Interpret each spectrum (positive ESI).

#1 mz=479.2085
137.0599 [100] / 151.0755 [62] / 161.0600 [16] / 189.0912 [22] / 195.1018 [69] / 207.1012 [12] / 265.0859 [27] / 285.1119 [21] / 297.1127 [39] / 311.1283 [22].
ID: Tentative composition C28H31O7+. Retention time: 4.9 min.
Peak assignments: 137.0599 C8H9O2+; 151.0755 C9H11O2+; 161.0600 C10H9O2+; 189.0912 C12H13O2+; 195.1018 C11H15O3+; 207.1012 C12H15O3+; 265.0859 C17H13O3+; 285.1119 C17H17O4+; 297.1127 C18H17O4+; 311.1283 C19H19O4+

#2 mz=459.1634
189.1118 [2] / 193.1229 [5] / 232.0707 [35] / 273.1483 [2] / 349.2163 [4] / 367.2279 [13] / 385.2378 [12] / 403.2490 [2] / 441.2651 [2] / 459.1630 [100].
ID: Tentative composition C22H28NaO9+. Retention time: 4.9 min.
Peak assignments: 189.1118 C9H17O4+; 193.1229 C12H17O2+; 232.0707 C11H13NaO4+•; 273.1483 C17H21O3+; 459.1630 C22H28NaO9+ (precursor)
Candidates for C22H28O9 [M+Na]+, with the chance of each: 0.20 COc1cc(C(O)C(CO)Oc2c(OC)cc(C=CCO)cc2OC)cc(OC)c1O; 0.80 none of these

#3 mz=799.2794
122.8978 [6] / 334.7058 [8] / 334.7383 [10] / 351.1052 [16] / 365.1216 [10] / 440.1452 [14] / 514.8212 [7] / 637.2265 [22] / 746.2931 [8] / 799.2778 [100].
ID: C38H48NaO17+; most likely C38H48O17 as [M+Na]+. No structure assigned. Class: Lignan glycosides. This scan alone may not settle the call. Retention time: 4.9 min.
Peak assignments: 351.1052 C15H20NaO8+; 637.2265 C32H38NaO12+; 799.2778 C38H48NaO17+ (precursor)
Candidates for C38H48O17 [M+Na]+, with the chance of each: 0.10 COc1cc(C(O)C(CO)Oc2c(OC)cc(C3OCC4C(c5cc(OC)c(O)c(OC)c5)OCC34)cc2OC)ccc1OC1OC(CO)C(O)C(O)C1O (in silico); 0.04 COc1cc(C(O)C(CO)Oc2c(OC)cc(C3OC(c4cc(OC)c(O)c(OC)c4)C4COCC34)cc2OC)ccc1OC1OC(CO)C(O)C(O)C1O; 0.86 none of these

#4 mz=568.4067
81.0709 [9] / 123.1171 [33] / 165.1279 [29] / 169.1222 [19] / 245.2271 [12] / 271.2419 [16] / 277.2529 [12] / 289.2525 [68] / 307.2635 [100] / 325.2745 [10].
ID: Candidate ion formulas, none certain: C28H58NO10+ (92% of fragment height). Small ions: 165.1279 C11H17O+, 123.1171 C9H15+. Retention time: 4.9 min.

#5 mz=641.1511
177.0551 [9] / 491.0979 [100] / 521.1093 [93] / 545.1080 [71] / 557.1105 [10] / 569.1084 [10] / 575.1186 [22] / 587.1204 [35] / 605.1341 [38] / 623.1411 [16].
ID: C31H29O15+; most likely C31H28O15 as [M+H]+. No structure assigned. Retention time: 5.1 min.
Peak assignments: 177.0551 C10H9O3+; 491.0979 C26H19O10+; 521.1093 C27H21O11+; 545.1080 C29H21O11+; 557.1105 C30H21O11+; 569.1084 C31H21O11+; 575.1186 C30H23O12+; 587.1204 C31H23O12+; 623.1411 C31H27O14+

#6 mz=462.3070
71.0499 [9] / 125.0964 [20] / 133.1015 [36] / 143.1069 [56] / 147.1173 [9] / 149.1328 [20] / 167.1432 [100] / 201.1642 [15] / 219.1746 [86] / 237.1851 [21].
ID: C23H44NO8+; most likely C23H40O8 as [M+NH4]+. No structure assigned. Retention time: 5.1 min.
Peak assignments: 71.0499 C4H7O+; 125.0964 C8H13O+; 133.1015 C10H13+; 143.1069 C8H15O2+; 147.1173 C11H15+; 149.1328 C11H17+; 167.1432 C11H19O+; 201.1642 C15H21+; 219.1746 C15H23O+; 237.1851 C15H25O2+

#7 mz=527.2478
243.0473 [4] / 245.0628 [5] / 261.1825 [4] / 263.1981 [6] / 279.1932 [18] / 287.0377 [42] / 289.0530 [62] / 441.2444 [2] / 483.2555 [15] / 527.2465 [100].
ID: C24H40NaO11+; most likely C24H40O11 as [M+Na]+. No structure assigned. Retention time: 5.1 min.
Peak assignments: 243.0473 C8H12NaO7+; 245.0628 C8H14NaO7+; 261.1825 C15H26NaO2+; 263.1981 C15H28NaO2+; 279.1932 C15H28NaO3+; 287.0377 C9H12NaO9+; 289.0530 C9H14NaO9+; 483.2555 C23H40NaO9+; 527.2465 C24H40NaO11+ (precursor)

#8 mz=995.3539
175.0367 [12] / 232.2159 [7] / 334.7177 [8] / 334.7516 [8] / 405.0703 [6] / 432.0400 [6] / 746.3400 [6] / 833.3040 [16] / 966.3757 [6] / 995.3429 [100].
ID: C48H60NaO21+; most likely C48H60O21 as [M+Na]+. No structure assigned. This scan alone may not settle the call. Retention time: 5.2 min.
Peak assignments: 175.0367 C8H8NaO3+; 995.3429 C48H60NaO21+ (precursor)

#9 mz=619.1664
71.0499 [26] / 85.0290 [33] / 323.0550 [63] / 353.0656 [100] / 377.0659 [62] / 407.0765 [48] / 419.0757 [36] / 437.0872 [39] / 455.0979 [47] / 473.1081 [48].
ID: C29H31O15+; most likely C29H30O15 as [M+H]+. No structure assigned. Retention time: 5.3 min.
Peak assignments: 71.0499 C4H7O+; 85.0290 C4H5O2+; 323.0550 C18H11O6+; 353.0656 C19H13O7+; 377.0659 C21H13O7+; 407.0765 C22H15O8+; 437.0872 C23H17O9+; 455.0979 C23H19O10+; 473.1081 C23H21O11+

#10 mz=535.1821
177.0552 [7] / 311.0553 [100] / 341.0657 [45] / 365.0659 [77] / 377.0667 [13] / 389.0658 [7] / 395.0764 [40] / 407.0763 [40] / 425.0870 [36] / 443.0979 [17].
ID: Tentative composition C26H31O12+. This scan alone may not settle the call. Some main peaks are unassigned, so the spectrum may be mixed. Retention time: 5.3 min.

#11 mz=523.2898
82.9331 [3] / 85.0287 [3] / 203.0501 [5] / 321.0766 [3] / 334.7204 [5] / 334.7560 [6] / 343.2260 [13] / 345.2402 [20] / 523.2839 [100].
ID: Losses from the precursor: C6H12O6 to 343.2260. Small ions: 85.0287 C4H5O2+. Retention time: 5.3 min.

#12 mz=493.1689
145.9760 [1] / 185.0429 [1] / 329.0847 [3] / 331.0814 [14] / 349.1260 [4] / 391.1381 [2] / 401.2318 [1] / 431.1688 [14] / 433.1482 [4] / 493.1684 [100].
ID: Tentative composition C22H30NaO11+. This scan alone may not settle the call. Retention time: 5.4 min.
Peak assignments: 185.0429 C6H10NaO5+; 329.0847 C12H18NaO9+; 349.1260 C16H22NaO7+; 431.1688 C21H28NaO8+; 433.1482 C20H26NaO9+; 493.1684 C22H30NaO11+ (precursor)

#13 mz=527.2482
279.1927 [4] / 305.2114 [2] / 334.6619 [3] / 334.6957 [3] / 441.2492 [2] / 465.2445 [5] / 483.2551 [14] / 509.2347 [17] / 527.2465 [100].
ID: C24H40NaO11+; most likely C24H40O11 as [M+Na]+. No structure assigned. Retention time: 5.5 min.
Peak assignments: 279.1927 C15H28NaO3+; 305.2114 C19H29O3+; 441.2492 C23H37O8+; 465.2445 C23H38NaO8+; 483.2551 C23H40NaO9+; 509.2347 C24H38NaO10+; 527.2465 C24H40NaO11+ (precursor)

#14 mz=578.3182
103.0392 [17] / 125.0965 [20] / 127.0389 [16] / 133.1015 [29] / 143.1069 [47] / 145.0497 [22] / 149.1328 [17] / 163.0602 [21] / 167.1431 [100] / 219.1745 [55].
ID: Tentative composition C27H48NO12+. Retention time: 5.5 min.
Peak assignments: 103.0392 C4H7O3+; 125.0965 C8H13O+; 127.0389 C6H7O3+; 133.1015 C10H13+; 143.1069 C8H15O2+; 145.0497 C6H9O4+; 149.1328 C11H17+; 163.0602 C6H11O5+; 167.1431 C11H19O+; 219.1745 C15H23O+

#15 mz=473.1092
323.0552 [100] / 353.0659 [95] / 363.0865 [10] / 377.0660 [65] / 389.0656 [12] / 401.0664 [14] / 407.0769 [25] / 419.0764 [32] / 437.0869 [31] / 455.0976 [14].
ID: C23H21O11+; most likely C23H20O11 as [M+H]+. No structure assigned. Retention time: 5.6 min.
Peak assignments: 323.0552 C18H11O6+; 353.0659 C19H13O7+; 363.0865 C21H15O6+; 377.0660 C21H13O7+; 389.0656 C22H13O7+; 401.0664 C23H13O7+; 407.0769 C22H15O8+; 419.0764 C23H15O8+; 437.0869 C23H17O9+; 455.0976 C23H19O10+

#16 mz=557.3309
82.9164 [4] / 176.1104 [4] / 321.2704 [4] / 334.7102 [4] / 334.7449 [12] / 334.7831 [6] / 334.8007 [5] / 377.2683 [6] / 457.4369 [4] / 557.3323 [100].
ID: Tentative composition C29H49O10+. This scan alone may not settle the call. Retention time: 5.7 min.

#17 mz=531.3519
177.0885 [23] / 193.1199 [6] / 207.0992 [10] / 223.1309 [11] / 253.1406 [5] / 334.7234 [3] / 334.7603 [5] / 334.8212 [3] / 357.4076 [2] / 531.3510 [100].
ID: Tentative composition C28H51O9+. Another ion of the same compound would help confirm this. Retention time: 5.7 min.

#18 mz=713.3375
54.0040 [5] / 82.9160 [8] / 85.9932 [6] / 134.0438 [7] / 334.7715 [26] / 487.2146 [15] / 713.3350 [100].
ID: The ion is C35H53O15+. This scan alone may not settle the call. Retention time: 5.7 min.

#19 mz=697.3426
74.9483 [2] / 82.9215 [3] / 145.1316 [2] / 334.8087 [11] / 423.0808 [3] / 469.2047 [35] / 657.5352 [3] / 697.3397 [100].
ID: Tentatively the lipid MGDG 24:4;O4 (C33H54O14, [M+Na]+). Another ion of the same compound would help confirm this. Retention time: 5.9 min.
Peak assignments: 469.2047 C21H34NaO10+; 697.3397 C33H54NaO14+ (precursor)

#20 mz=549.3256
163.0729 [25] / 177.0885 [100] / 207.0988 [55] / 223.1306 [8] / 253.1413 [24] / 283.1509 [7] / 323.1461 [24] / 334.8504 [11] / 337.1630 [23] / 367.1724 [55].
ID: Tentative composition C27H49O11+. Another ion of the same compound would help confirm this. Some main peaks are unassigned, so the spectrum may be mixed. Retention time: 6.4 min.

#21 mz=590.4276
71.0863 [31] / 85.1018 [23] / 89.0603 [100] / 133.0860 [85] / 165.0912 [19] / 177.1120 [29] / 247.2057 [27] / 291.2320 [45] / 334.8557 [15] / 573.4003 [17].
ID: [M+NH4]+ of C31H56O9; a weak lead is CCCCCCCCCc1ccc(OCCOCCOCCOCCOCCOCCOCCOCCO)cc1 or something close to it. Class: Phenol ethers. Retention time: 6.9 min.
Peak assignments: 71.0863 C5H11+; 85.1018 C6H13+; 165.0912 C10H13O2+; 247.2057 C17H27O+; 291.2320 C19H31O2+; 573.4003 C31H57O9+
Candidates for C31H56O9 [M+NH4]+, with the chance of each: 0.30 CCCCCCCCCc1ccc(OCCOCCOCCOCCOCCOCCOCCOCCO)cc1; 0.20 CCCCCCC(C)(C)c1ccc(OCCOCCOCCOCCOCCOCCOCCOCCO)cc1; 0.50 none of these

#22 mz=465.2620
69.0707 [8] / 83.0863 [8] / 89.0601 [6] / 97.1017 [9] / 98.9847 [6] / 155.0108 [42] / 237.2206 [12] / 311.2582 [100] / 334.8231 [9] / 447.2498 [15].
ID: Tentatively the lipid LPG 16:1 (C22H43O9P, [M+H-H2O]+). Retention time: 7.2 min.
Peak assignments: 69.0707 C5H9+; 83.0863 C6H11+; 89.0601 C4H9O2+; 97.1017 C7H13+; 98.9847 H4O4P+; 155.0108 C3H8O5P+; 237.2206 C16H29O+; 311.2582 C19H35O3+; 447.2498 C22H40O7P+

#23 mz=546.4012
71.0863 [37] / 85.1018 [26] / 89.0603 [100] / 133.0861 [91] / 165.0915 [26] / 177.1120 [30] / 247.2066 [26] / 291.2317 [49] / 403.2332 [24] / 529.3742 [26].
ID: [M+NH4]+ of C29H52O8; a weak lead is CCCCCCCCCc1ccc(OCCOCCOCCOCCOCCOCCOCCO)cc1 or something close to it. Class: Benzene and substituted derivatives. Retention time: 7.3 min.
Peak assignments: 71.0863 C5H11+; 85.1018 C6H13+; 165.0915 C10H13O2+; 247.2066 C17H27O+; 291.2317 C19H31O2+; 403.2332 C20H35O8+; 529.3742 C29H53O8+
Candidates for C29H52O8 [M+NH4]+, with the chance of each: 0.22 CCCCCCCCCc1ccc(OCCOCCOCCOCCOCCOCCOCCO)cc1; 0.18 CCCCCCC(C)(C)c1ccc(OCCOCCOCCOCCOCCOCCOCCO)cc1; 0.60 none of these

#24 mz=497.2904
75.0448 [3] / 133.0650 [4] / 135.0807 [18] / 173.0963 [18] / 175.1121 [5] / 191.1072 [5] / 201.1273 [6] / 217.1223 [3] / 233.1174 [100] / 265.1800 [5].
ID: Tentative composition C30H41O6+. Retention time: 7.3 min.
Peak assignments: 133.0650 C9H9O+; 135.0807 C9H11O+; 173.0963 C12H13O+; 175.1121 C12H15O+; 191.1072 C12H15O2+; 201.1273 C14H17O+; 233.1174 C14H17O3+; 265.1800 C16H25O3+

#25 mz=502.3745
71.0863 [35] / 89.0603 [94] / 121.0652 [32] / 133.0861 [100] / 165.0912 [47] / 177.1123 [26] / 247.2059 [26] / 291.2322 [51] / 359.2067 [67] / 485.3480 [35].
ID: [M+NH4]+ of C27H48O7; a weak lead is CCCCCCCCCc1ccc(OCCOCCOCCOCCOCCOCCO)cc1 or something close to it. Class: Benzene and substituted derivatives. Retention time: 7.3 min.
Peak assignments: 71.0863 C5H11+; 121.0652 C8H9O+; 165.0912 C10H13O2+; 247.2059 C17H27O+; 359.2067 C18H31O7+; 485.3480 C27H49O7+
Candidates for C27H48O7 [M+NH4]+, with the chance of each: 0.21 CCCCCCC(C)(C)c1ccc(OCCOCCOCCOCCOCCOCCO)cc1; 0.14 CCCCCCCCCc1ccc(OCCOCCOCCOCCOCCOCCO)cc1; 0.65 none of these

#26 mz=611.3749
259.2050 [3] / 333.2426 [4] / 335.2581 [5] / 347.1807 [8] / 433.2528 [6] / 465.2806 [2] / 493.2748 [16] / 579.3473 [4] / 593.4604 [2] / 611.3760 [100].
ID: Candidate ion formulas, none certain: C40H51O5+ (86% of fragment height). Losses from the precursor: CH4O to 579.3473. Retention time: 7.4 min.

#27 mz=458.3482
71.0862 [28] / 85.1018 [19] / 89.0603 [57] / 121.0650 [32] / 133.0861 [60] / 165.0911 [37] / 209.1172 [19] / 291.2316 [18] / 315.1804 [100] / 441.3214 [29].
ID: [M+NH4]+ of C25H44O6; a weak lead is CCCCCCCCCc1ccc(OCCOCCOCCOCCOCCO)cc1 or something close to it. Retention time: 7.4 min.
Peak assignments: 71.0862 C5H11+; 85.1018 C6H13+; 121.0650 C8H9O+; 165.0911 C10H13O2+; 209.1172 C12H17O3+; 315.1804 C16H27O6+; 441.3214 C25H45O6+
Candidates for C25H44O6 [M+NH4]+, with the chance of each: 0.28 CCCCCCC(C)(C)c1ccc(OCCOCCOCCOCCOCCO)cc1; 0.14 CCCCCCCCCc1ccc(OCCOCCOCCOCCOCCO)cc1; 0.58 none of these

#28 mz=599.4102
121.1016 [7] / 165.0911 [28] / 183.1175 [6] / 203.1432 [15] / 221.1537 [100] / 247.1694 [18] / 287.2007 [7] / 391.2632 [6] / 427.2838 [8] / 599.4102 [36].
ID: Tentative composition C40H55O4+. Class: Prenol lipids. Retention time: 7.4 min.
Peak assignments: 121.1016 C9H13+; 165.0911 C10H13O2+; 183.1175 C14H15+; 203.1432 C14H19O+; 221.1537 C14H21O2+; 247.1694 C16H23O2+; 287.2007 C19H27O2+; 391.2632 C27H35O2+; 427.2838 C27H39O4+; 599.4102 C40H55O4+ (precursor)

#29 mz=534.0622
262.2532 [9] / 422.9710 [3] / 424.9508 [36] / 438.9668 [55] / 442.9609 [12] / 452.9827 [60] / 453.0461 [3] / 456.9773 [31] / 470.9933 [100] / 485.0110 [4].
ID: Reads as inorganic or metal-containing ion. Retention time: 7.4 min.

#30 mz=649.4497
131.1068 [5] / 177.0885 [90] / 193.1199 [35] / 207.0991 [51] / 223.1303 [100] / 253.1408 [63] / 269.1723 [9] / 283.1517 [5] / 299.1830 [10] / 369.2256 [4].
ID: Candidate ion formulas, none certain: C32H66NaO11+ (95% of fragment height). Small ions: 131.1068 C7H15O2+. Retention time: 7.5 min.

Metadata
Source: Phlox paniculata
Acquired on: Orbitrap Fusion
This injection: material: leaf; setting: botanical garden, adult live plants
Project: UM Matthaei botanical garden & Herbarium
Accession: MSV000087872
